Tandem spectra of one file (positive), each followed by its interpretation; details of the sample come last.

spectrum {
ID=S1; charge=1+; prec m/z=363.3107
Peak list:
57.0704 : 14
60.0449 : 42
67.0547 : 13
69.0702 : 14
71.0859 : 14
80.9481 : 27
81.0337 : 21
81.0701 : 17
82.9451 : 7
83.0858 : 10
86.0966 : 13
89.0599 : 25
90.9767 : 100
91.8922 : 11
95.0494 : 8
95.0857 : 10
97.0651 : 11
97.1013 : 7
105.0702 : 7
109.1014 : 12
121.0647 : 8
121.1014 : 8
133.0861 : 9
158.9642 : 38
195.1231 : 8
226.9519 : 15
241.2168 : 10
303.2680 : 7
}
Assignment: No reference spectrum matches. No confident formula. By mass alone: 133.0861 C6H13O3+, 121.1014 C9H13+, 109.1014 C8H13+, 105.0702 C8H9+, 97.1013 C7H13+, 97.0651 C6H9O+, 95.0857 C7H11+, 95.0494 C6H7O+, 89.0599 C4H9O2+, 86.0966 C5H12N+, 83.0858 C6H11+, 81.0701 C6H9+, 81.0337 C5H5O+, 71.0859 C5H11+, 69.0702 C5H9+, 67.0547 C5H7+, 60.0449 C2H6NO+, 57.0704 C4H9+. Commonly read as 89.0599 (polyethylene glycol unit), though other structures fit. RT 6.0 min.

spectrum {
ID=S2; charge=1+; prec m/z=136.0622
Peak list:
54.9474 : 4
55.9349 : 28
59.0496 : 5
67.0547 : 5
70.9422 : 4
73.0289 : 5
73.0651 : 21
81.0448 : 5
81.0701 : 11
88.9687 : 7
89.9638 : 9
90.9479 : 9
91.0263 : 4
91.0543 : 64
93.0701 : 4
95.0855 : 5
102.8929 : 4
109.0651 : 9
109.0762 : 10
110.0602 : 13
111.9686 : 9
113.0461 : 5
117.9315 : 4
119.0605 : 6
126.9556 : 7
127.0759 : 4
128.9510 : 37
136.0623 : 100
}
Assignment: Tentative composition C5H6N5+. This spectrum alone may not be enough to confirm it. RT 8.9 min.

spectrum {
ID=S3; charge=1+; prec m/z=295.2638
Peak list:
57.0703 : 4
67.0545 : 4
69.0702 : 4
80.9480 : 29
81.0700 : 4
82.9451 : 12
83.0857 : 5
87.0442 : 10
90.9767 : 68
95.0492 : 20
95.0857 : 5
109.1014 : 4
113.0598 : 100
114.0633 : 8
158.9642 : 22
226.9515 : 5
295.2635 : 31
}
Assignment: Tentative composition C19H35O2+. RT 6.3 min.

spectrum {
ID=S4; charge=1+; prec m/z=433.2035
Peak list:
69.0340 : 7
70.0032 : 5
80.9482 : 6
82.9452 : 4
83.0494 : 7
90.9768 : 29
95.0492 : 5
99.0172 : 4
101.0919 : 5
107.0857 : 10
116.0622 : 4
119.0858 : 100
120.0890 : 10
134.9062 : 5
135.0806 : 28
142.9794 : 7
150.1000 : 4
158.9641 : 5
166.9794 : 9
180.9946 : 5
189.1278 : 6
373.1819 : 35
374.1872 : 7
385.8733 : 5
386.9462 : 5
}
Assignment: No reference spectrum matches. No confident formula. Neutral losses: C2H4O2 to 373.1819. By mass alone: 135.0806 C9H11O+, 119.0858 C9H11+, 107.0857 C8H11+, 95.0492 C6H7O+, 83.0494 C5H7O+, 69.0340 C4H5O+. RT 6.6 min.

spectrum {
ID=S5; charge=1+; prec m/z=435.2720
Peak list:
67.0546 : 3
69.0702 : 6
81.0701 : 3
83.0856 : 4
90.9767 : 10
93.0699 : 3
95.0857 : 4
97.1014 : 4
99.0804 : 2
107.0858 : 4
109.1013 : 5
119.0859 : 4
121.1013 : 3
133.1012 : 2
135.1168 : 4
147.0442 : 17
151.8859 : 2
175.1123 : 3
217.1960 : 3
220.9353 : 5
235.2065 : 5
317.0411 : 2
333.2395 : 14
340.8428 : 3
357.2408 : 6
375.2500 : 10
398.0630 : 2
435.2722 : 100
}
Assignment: Tentative composition C23H40NaO6+. This scan alone may not settle the call. Confidence 0.79. RT 4.9 min.
Peaks:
- 435.2722 precursor
- 375.2500 C21H36NaO4+ (C2H4O2 lost)
- 357.2408 C21H34NaO3+ (C2H6O3 lost)
- 333.2395 C19H34NaO3+
- 235.2065 C16H27O+
- 217.1960 C16H25+
- 175.1123 C12H15O+
- 147.0442 C9H7O2+
- 135.1168 C10H15+
- 133.1012 C10H13+
- 121.1013 C9H13+
- 119.0859 C9H11+
- 109.1013 C8H13+
- 107.0858 C8H11+
- 99.0804 C6H11O+
- 97.1014 C7H13+
- 95.0857 C7H11+
- 93.0699 C7H9+
- 83.0856 C6H11+
- 81.0701 C6H9+
- 69.0702 C5H9+
- 67.0546 C5H7+

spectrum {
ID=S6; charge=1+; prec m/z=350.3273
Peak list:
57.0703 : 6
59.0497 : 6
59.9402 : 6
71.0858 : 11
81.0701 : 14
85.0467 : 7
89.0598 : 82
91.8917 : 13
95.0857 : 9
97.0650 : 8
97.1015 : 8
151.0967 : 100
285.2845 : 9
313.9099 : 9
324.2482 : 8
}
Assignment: [M+NH4]+ of C19H40O4; a weak lead is 2-[2-(2-tridecoxyethoxy)ethoxy]ethanol, CCCCCCCCCCCCCOCCOCCOCCO or something close to it. Class: Organooxygen compounds. Confidence 0.62. RT 7.0 min.
Structure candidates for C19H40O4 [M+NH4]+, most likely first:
- 2-[2-(2-tridecoxyethoxy)ethoxy]ethanol, CCCCCCCCCCCCCOCCOCCOCCO 62%
- 2-[2-(2-tridecan-2-yloxyethoxy)ethoxy]ethanol, CCCCCCCCCCCC(C)OCCOCCOCCO 4%
- none of these 34%
Peaks:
- 151.0967 C6H15O4+
- 97.1015 C7H13+
- 97.0650 C6H9O+
- 95.0857 C7H11+
- 81.0701 C6H9+
- 71.0858 C5H11+
- 59.0497 C3H7O+
- 57.0703 C4H9+

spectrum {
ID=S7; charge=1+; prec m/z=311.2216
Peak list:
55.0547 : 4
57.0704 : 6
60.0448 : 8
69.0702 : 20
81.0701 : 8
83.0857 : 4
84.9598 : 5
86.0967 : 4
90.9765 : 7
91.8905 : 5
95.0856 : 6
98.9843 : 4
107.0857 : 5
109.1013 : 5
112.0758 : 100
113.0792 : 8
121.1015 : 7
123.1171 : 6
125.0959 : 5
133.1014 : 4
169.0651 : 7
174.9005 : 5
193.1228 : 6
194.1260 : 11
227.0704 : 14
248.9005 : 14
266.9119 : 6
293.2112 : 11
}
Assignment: Tentative composition C18H31O4+. Much of the strong signal is not assigned to this ion. RT 5.3 min.

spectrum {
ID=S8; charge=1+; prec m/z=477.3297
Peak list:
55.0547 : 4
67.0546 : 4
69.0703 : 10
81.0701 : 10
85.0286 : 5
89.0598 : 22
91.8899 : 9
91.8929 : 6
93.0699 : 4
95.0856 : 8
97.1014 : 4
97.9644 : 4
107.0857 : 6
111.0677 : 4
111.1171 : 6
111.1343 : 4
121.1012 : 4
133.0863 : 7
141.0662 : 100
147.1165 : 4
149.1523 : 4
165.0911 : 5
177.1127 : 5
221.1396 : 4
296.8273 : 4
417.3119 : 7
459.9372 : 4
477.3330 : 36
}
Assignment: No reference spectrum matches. No confident formula. By mass alone: 141.0662 C6H9N2O2+, 133.0863 C6H13O3+, 111.1171 C8H15+, 107.0857 C8H11+, 95.0856 C7H11+, 89.0598 C4H9O2+, 85.0286 C4H5O2+, 81.0701 C6H9+, 69.0703 C5H9+. Commonly read as 89.0598 (polyethylene glycol unit), though other structures fit. RT 4.7 min.

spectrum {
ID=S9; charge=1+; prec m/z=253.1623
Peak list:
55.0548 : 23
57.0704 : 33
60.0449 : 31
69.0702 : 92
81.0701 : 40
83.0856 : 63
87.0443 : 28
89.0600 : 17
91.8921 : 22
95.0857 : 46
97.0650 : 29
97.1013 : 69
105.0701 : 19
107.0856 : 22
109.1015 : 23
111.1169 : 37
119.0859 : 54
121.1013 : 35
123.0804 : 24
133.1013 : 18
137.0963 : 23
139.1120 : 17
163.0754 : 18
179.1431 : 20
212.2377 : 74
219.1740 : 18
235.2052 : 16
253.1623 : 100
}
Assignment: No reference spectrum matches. No confident formula. Neutral losses: H2S to 219.1740. By mass alone: 139.1120 C9H15O+, 137.0963 C9H13O+, 133.1013 C10H13+, 121.1013 C9H13+, 119.0859 C9H11+, 111.1169 C8H15+, 109.1015 C8H13+, 107.0856 C8H11+, 105.0701 C8H9+, 97.1013 C7H13+, 97.0650 C6H9O+, 95.0857 C7H11+, 83.0856 C6H11+, 81.0701 C6H9+, 69.0702 C5H9+, 60.0449 C2H6NO+, 57.0704 C4H9+, 55.0548 C4H7+. RT 4.7 min.

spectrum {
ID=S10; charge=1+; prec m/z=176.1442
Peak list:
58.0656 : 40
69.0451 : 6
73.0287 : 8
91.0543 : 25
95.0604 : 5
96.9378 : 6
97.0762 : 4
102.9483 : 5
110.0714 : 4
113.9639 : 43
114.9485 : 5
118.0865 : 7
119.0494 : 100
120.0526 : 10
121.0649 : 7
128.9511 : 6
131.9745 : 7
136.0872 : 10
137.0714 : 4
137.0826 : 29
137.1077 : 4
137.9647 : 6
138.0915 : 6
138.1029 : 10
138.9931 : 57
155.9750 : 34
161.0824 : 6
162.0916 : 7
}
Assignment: Tentative composition C12H18N+. This ion alone may not settle the call. Much of the strong signal is not assigned to this ion. RT 8.3 min.

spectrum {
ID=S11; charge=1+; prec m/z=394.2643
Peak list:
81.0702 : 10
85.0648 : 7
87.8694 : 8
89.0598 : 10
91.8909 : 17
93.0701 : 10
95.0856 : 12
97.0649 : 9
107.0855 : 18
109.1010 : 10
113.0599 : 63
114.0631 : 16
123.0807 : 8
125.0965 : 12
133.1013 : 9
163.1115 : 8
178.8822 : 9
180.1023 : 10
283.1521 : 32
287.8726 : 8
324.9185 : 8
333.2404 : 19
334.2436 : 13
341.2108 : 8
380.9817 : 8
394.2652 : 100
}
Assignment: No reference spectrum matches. No confident formula. Neutral losses: C2H4O2 to 334.2436. By mass alone: 133.1013 C10H13+, 125.0965 C8H13O+, 123.0807 C8H11O+, 113.0599 C6H9O2+, 109.1010 C8H13+, 107.0855 C8H11+, 97.0649 C6H9O+, 95.0856 C7H11+, 93.0701 C7H9+, 89.0598 C4H9O2+, 85.0648 C5H9O+, 81.0702 C6H9+. Commonly read as 89.0598 (polyethylene glycol unit), though other structures fit. RT 4.3 min.

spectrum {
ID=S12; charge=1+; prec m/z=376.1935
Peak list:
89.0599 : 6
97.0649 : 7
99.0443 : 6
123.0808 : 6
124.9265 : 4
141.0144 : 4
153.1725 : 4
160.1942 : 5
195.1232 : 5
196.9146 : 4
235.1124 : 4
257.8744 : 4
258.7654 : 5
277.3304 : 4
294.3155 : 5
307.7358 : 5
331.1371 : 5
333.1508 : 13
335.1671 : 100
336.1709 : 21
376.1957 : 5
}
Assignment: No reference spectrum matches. No confident formula. By mass alone: 123.0808 C8H11O+, 99.0443 C5H7O2+, 97.0649 C6H9O+, 89.0599 C4H9O2+. RT 6.7 min.

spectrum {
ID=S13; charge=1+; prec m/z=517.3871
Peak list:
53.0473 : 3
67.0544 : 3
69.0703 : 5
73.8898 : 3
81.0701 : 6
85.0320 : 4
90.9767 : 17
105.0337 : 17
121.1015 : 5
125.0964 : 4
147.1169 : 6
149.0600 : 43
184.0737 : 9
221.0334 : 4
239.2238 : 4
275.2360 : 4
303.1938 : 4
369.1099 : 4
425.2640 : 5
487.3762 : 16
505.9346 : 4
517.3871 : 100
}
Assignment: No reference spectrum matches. No confident formula. Neutral losses: CH2O to 487.3762. By mass alone: 147.1169 C11H15+, 125.0964 C8H13O+, 121.1015 C9H13+, 81.0701 C6H9+, 69.0703 C5H9+, 67.0544 C5H7+. RT 4.8 min.

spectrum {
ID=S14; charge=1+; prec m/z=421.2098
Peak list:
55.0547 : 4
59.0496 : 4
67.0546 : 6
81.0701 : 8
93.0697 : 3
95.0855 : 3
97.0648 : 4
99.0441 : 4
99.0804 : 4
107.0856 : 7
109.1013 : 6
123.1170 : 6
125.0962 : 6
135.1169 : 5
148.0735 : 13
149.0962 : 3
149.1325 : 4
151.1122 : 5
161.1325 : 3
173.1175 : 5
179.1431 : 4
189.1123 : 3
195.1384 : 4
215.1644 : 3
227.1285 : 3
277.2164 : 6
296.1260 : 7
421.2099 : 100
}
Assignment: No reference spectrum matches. No confident formula. By mass alone: 173.1175 C9H17O3+, 161.1325 C12H17+, 151.1122 C10H15O+, 149.1325 C11H17+, 149.0962 C10H13O+, 135.1169 C10H15+, 125.0962 C8H13O+, 123.1170 C9H15+, 109.1013 C8H13+, 107.0856 C8H11+, 95.0855 C7H11+, 93.0697 C7H9+, 81.0701 C6H9+, 67.0546 C5H7+, 59.0496 C3H7O+, 55.0547 C4H7+. RT 3.8 min.

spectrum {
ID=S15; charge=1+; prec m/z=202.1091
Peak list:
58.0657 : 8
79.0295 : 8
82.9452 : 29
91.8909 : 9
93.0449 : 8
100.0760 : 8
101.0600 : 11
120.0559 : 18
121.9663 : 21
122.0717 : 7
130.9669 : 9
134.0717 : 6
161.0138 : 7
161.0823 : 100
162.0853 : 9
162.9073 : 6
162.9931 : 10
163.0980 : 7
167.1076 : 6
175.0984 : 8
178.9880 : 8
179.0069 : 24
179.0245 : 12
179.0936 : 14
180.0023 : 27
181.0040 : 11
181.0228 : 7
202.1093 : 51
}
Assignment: Tentative composition C10H12N5+. RT 8.2 min.

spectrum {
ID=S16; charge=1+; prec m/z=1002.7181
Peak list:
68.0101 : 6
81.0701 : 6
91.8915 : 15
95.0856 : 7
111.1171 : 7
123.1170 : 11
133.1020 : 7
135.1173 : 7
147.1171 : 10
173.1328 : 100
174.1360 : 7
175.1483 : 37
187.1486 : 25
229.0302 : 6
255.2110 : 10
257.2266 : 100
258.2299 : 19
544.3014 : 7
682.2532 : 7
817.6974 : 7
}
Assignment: Tentative composition C65H96NO7+. Confidence 0.56. RT 7.6 min.
Peaks:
- 257.2266 C19H29+
- 255.2110 C19H27+
- 187.1486 C14H19+
- 175.1483 C13H19+
- 173.1328 C13H17+
- 147.1171 C11H15+
- 135.1173 C10H15+
- 133.1020 C10H13+
- 123.1170 C9H15+
- 111.1171 C8H15+
- 95.0856 C7H11+
- 81.0701 C6H9+

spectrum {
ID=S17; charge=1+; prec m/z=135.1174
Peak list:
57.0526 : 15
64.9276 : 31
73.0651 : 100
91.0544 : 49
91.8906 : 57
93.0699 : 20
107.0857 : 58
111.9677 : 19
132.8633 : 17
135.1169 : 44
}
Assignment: Ion formula C10H15+; adduct and structure open. May be an in-source fragment. RT 6.5 min.

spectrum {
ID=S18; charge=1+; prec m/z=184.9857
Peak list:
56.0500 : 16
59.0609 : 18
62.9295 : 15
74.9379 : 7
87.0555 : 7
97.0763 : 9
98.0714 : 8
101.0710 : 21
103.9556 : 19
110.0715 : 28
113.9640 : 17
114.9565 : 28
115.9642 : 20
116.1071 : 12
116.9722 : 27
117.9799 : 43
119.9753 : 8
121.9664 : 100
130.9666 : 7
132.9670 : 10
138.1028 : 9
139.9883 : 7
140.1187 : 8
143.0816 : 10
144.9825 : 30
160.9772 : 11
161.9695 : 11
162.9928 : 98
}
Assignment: Reads as inorganic or metal-containing ion. Confidence 0.80. RT 7.3 min.

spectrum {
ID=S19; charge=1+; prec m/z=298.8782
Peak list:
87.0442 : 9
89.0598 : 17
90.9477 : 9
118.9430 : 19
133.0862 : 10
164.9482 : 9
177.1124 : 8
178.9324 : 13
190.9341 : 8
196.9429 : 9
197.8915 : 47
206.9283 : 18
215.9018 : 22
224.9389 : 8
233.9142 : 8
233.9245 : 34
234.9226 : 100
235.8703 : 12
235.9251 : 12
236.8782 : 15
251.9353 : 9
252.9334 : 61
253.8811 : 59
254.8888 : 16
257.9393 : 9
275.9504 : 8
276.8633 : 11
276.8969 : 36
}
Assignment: Reads as inorganic or metal-containing ion. Confidence 0.80. RT 8.4 min.

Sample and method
Sample origin: Homo sapiens
MS platform: Q Exactive
Study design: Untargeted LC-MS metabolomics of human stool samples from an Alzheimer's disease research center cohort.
This injection: material: stool
Dataset: U19 Stanford ADRC Samples
Repository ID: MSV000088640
